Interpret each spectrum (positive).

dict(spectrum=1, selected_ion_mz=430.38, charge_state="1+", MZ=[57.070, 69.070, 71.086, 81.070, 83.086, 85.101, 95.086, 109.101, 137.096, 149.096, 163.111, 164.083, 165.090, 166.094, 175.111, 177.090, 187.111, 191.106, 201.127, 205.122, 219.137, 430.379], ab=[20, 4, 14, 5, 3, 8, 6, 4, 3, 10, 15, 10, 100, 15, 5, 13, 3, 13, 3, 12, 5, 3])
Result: Low-mass fragments fit 95.086 C7H11+, 85.101 C6H13+, 81.070 C6H9+, 71.086 C5H11+, 57.070 C4H9+. Eluted at 578 s.

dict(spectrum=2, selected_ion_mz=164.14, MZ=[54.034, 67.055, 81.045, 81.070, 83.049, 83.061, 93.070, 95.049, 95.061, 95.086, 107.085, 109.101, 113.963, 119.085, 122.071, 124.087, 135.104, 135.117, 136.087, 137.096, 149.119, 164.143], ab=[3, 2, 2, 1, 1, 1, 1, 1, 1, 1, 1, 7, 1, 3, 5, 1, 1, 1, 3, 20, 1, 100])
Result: Unassigned. Eluted at 578 s.

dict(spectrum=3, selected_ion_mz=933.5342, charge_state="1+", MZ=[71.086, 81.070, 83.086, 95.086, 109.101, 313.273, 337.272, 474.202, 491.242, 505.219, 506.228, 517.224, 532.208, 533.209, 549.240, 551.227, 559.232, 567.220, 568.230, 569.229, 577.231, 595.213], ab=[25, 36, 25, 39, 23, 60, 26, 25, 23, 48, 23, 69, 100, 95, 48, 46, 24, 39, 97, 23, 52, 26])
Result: Low-mass fragments fit 109.101 C8H13+, 95.086 C7H11+, 83.086 C6H11+, 81.070 C6H9+, 71.086 C5H11+. Eluted at 578 s.

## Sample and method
Sample origin: Euphorbiaceae
MS platform: Q-Exactive Plus
Preparation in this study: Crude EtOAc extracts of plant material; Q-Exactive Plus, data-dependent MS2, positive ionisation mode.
Material: plant crude extract
Extract: ethyl acetate
Method: Q-Exactive Plus, ddMS2, positive mode
Setting: New Caledonia
Dataset: New Caledonian Euphorbiaceae part1
